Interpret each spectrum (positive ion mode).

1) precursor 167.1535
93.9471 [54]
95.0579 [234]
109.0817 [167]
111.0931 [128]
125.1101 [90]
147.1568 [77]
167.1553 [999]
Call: Ion formula probably C10H19N2+. tR 4.0 min.

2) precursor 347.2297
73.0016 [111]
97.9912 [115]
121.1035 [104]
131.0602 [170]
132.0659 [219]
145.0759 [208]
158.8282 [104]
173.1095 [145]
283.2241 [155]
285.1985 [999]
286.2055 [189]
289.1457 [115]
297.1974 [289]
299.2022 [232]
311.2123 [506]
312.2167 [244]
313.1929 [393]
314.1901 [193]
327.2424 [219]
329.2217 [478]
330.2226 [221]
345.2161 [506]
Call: Ranked ion formulas (unconfirmed): C20H31N2O3+, score 0.83. If right, neutral C20H30N2O3, [M+H]+. Assuming C20H31N2O3+: main product ions: 329.2217 C20H29N2O2+, 313.1929 C19H25N2O2+, 311.2123 C20H27N2O+, 297.1974 C19H25N2O+, 285.1985 C18H25N2O+, 145.0759 C9H9N2+, 132.0659 C5H10NO3+, 131.0602 C8H7N2+. Losses from the precursor: H2O to 329.2217, 2 H2O to 311.2123. tR 4.3 min.

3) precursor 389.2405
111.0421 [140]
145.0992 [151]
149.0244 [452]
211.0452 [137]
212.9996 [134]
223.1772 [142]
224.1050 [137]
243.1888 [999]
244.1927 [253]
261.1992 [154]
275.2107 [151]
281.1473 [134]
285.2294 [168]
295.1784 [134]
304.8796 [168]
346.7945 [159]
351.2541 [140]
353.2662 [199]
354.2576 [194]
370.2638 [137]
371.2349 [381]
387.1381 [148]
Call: Losses from the precursor: H2O to 371.2349, HCl to 353.2662. tR 4.6 min.

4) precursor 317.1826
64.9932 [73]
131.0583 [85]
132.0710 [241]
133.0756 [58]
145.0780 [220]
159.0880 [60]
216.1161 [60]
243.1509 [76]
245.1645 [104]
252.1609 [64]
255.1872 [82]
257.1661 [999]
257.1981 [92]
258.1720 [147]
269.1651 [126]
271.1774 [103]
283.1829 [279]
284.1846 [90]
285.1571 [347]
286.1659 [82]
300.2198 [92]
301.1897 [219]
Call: Ranked ion formulas (unconfirmed): C18H25N2O3+, score 0.56. If right, neutral C18H24N2O3, [M+H]+. Assuming C18H25N2O3+: assigned ions: 285.1571 C17H21N2O2+, 271.1774 C17H23N2O+, 269.1651 C17H21N2O+, 257.1661 C16H21N2O+, 255.1872 C17H23N2+, 252.1609 C14H22NO3+, 245.1645 C15H21N2O+, 243.1509 C15H19N2O+. Losses from the precursor: CH4O to 285.1571, CH2O2 to 271.1774. tR 3.7 min.

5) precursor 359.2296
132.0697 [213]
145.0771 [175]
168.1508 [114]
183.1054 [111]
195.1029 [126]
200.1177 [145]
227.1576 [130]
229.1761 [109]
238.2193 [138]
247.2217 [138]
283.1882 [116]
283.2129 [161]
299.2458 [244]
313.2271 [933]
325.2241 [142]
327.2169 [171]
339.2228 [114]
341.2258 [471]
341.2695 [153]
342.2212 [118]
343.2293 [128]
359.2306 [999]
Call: Ranked ion formulas (unconfirmed): C21H31N2O3+, score 0.57. If right, neutral C21H30N2O3, [M+H]+. Assuming C21H31N2O3+: fragments: 341.2258 C21H29N2O2+, 313.2271 C20H29N2O+, 238.2193 C15H28NO+, 195.1029 C11H15O3+, 145.0771 C9H9N2+. Losses from the precursor: CH2O2 to 313.2271. tR 4.5 min.

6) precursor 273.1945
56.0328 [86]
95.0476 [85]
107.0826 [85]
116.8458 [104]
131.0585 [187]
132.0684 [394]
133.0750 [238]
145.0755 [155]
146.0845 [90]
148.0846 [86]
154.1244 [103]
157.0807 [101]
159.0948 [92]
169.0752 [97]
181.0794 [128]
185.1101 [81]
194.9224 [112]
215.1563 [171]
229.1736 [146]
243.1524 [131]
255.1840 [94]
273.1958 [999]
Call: Ranked ion formulas (unconfirmed): C17H25N2O+, score 0.75. If right, neutral C17H24N2O, [M+H]+. Assuming C17H25N2O+: fragment formulas: 255.1840 C17H23N2+, 215.1563 C14H19N2+, 154.1244 C9H16NO+, 145.0755 C9H9N2+, 133.0750 C8H9N2+, 131.0585 C8H7N2+, 95.0476 C6H7O+. Losses from the precursor: H2O to 255.1840. tR 4.0 min.

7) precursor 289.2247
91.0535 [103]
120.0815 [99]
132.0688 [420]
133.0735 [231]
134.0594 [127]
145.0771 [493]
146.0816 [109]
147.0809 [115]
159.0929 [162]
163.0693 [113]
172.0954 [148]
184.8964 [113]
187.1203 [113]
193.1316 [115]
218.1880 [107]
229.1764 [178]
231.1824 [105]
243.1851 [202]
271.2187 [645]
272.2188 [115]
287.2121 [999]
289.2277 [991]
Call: Ion formula probably C18H29N2O+. tR 4.4 min.
Chance of each structure for C18H28N2O [M+H]+: 11-(1H-benzimidazol-2-yl)undecan-1-ol, OCCCCCCCCCCCc1nc2ccccc2[nH]1: 0.14; not listed: 0.86
Assigned peaks: 91.0535 = C7H7+; 120.0815 = C8H10N+; 134.0594 = C8H8NO+; 145.0771 = C9H9N2+; 159.0929 = C10H11N2+; 193.1316 = C11H17N2O+; 218.1880 = C15H24N+; 243.1851 = C16H23N2+; 271.2187 = C18H27N2+; 289.2277 = precursor

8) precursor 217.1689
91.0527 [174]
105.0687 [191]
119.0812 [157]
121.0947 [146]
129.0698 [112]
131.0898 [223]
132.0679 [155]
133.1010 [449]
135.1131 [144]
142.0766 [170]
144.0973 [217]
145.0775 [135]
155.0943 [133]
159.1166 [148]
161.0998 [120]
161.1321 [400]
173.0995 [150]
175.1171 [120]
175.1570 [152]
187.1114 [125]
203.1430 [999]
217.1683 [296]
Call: The ion is C14H21N2+. A better scan would help confirm this. Some main peaks are unassigned, so the spectrum may be mixed. tR 4.3 min.

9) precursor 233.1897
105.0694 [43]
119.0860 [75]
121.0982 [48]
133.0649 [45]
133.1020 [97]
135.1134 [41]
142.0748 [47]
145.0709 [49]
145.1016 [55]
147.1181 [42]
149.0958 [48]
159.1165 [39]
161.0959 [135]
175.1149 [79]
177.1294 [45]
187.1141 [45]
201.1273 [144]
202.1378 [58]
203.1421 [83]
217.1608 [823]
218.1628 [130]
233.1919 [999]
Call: Likely formula C16H24O ([M+H]+, ion C16H25O+). tR 4.5 min.
Chance of each structure for C16H24O [M+H]+: 1-(3,5-ditert-butylphenyl)ethanone, CC(=O)c1cc(C(C)(C)C)cc(C(C)(C)C)c1: 0.10; not listed: 0.90
Assigned peaks: 105.0694 = C8H9+; 119.0860 = C9H11+; 133.0649 = C9H9O+; 133.1020 = C10H13+; 145.1016 = C11H13+; 147.1181 = C11H15+; 149.0958 = C10H13O+; 159.1165 = C12H15+; 161.0959 = C11H13O+; 177.1294 = C12H17O+; 203.1421 = C14H19O+; 217.1608 = C15H21O+; 233.1919 = precursor

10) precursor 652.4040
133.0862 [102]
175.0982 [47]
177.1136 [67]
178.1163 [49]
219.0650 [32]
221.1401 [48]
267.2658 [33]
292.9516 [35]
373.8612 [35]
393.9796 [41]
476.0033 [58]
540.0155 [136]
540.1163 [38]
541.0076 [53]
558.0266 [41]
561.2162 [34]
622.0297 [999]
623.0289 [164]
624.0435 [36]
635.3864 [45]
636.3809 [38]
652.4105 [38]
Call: Ion formula probably C28H62NO15+. A better scan would help confirm this. Some main peaks are unassigned, so the spectrum may be mixed. tR 3.7 min.

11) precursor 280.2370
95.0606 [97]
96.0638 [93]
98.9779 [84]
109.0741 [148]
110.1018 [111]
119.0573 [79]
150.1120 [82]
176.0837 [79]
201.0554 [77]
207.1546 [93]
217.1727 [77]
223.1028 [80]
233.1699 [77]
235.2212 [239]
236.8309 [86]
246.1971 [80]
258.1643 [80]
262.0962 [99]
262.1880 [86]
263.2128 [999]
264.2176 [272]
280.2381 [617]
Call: Ranked ion formulas (unconfirmed): C16H30N3O+, score 0.61. If right, neutral C16H29N3O, [M+H]+. Assuming C16H30N3O+: assigned ions: 263.2128 C16H27N2O+, 246.1971 C15H24N3+, 95.0606 C5H7N2+. Losses from the precursor: NH3 to 263.2128. tR 3.8 min.

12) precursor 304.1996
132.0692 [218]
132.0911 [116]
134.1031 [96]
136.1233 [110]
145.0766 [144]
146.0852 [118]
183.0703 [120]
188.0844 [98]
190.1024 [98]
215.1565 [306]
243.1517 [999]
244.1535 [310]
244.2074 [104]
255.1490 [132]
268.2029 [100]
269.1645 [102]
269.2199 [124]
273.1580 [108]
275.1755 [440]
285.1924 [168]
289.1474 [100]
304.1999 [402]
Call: Losses from the precursor: CH5N to 273.1580, H2O + NH3 to 269.1645. tR 3.6 min.

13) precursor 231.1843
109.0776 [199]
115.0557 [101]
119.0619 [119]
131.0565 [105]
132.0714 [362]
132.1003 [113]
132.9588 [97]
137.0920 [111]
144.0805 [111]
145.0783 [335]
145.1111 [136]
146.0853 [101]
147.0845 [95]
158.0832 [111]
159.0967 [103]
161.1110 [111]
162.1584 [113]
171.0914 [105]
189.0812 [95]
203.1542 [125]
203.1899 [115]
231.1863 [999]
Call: The ion is C15H23N2+. A better scan would help confirm this. tR 4.8 min.

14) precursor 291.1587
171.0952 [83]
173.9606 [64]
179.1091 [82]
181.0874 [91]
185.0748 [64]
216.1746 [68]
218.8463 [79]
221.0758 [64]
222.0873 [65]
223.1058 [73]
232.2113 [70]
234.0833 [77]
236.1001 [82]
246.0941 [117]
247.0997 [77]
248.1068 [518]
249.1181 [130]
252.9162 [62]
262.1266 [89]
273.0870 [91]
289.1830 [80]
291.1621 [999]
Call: The ion is C18H19N4+. A better scan would help confirm this. tR 3.9 min.

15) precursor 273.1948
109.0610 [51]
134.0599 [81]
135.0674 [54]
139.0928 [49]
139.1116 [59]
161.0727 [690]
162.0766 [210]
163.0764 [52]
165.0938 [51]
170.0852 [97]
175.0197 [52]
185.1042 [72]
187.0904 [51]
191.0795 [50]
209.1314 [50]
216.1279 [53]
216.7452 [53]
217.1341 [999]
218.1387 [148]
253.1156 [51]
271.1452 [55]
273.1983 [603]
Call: Ranked ion formulas (unconfirmed): C17H25N2O+, score 0.47. Losses from the precursor: C4H8 to 217.1341. tR 4.8 min.

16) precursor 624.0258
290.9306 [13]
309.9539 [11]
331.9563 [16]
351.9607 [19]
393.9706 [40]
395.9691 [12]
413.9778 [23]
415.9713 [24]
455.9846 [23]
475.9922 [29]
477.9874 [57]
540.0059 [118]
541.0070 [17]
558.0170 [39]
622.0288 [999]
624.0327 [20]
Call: Reads as inorganic or metal-containing ion. A better scan would help confirm this. tR 4.7 min.

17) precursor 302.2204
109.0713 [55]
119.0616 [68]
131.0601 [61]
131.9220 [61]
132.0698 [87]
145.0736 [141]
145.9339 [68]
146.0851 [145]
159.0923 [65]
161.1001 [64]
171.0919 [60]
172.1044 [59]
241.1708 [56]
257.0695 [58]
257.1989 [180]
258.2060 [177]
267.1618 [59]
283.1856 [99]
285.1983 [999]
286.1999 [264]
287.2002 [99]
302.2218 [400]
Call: Likely formula C18H27N3O ([M+H]+, ion C18H28N3O+). tR 3.9 min.
Chance of each structure for C18H27N3O [M+H]+: NC(=O)CCCCCCCCCCc1nc2ccccc2[nH]1 (in silico): 0.21; not listed: 0.79
Assigned peaks: 119.0616 = C7H7N2+; 131.0601 = C8H7N2+; 159.0923 = C10H11N2+; 171.0919 = C11H11N2+; 241.1708 = C16H21N2+; 257.1989 = C17H25N2+; 285.1983 = C18H25N2O+; 302.2218 = precursor

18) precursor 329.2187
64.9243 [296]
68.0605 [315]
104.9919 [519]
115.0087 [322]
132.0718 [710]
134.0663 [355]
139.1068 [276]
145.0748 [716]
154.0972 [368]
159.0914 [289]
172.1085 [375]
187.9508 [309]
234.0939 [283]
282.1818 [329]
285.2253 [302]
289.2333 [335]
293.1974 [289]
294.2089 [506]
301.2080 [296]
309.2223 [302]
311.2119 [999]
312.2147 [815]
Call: Losses from the precursor: H2O to 311.2119, 2 H2O to 293.1974. tR 4.5 min.

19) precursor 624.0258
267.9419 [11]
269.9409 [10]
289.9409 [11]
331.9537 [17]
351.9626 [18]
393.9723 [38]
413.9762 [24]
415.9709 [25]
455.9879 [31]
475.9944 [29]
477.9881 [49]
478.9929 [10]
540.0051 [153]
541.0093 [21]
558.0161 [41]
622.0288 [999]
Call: Reads as inorganic or metal-containing ion. A better scan would help confirm this. tR 3.8 min.

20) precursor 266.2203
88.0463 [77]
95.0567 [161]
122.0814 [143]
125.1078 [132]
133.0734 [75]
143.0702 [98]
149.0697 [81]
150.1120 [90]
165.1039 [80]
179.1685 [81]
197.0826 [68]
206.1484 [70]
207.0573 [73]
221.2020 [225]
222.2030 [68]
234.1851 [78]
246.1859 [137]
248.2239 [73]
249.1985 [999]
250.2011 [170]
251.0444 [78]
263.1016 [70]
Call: The ion is C15H28N3O+. A better scan would help confirm this. tR 3.7 min.
Assigned peaks: 125.1078 = C7H13N2+; 165.1039 = C9H13N2O+; 221.2020 = C14H25N2+; 249.1985 = C15H25N2O+

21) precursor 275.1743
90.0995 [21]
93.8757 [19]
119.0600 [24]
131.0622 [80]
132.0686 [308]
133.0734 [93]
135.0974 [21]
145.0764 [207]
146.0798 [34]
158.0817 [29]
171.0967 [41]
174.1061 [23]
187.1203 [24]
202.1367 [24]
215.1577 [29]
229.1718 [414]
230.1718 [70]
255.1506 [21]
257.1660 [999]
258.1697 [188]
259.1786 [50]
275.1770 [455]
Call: [M+H]+ of C16H22N2O2, probably 9-(1H-benzimidazol-2-yl)nonanoic acid, O=C(O)CCCCCCCCc1nc2ccccc2[nH]1. tR 3.7 min.
Chance of each structure for C16H22N2O2 [M+H]+: 9-(1H-benzimidazol-2-yl)nonanoic acid, O=C(O)CCCCCCCCc1nc2ccccc2[nH]1: 0.70; not listed: 0.30
Assigned peaks: 131.0622 = C8H7N2+; 145.0764 = C9H9N2+; 229.1718 = C15H21N2+; 257.1660 = C16H21N2O+; 275.1770 = precursor

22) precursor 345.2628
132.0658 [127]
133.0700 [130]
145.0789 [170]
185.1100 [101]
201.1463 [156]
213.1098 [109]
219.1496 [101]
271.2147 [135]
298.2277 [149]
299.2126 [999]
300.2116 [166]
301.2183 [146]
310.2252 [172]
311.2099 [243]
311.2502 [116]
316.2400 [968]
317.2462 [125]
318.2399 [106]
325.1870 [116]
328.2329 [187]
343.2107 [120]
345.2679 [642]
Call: Ranked ion formulas (unconfirmed): C20H33N4O+, score 0.65. If right, neutral C20H32N4O, [M+H]+. Assuming C20H33N4O+: assigned ions: 316.2400 C19H30N3O+, 310.2252 C20H28N3+, 299.2126 C19H27N2O+, 298.2277 C19H28N3+, 271.2147 C18H27N2+, 219.1496 C13H19N2O+. Losses from the precursor: H2O + NH3 to 310.2252. tR 3.8 min.

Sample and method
Mass spectrometer: impact
Method: injection 20 uL
Extract: carbon solid-phase filter
Material: sea surface water
Dataset: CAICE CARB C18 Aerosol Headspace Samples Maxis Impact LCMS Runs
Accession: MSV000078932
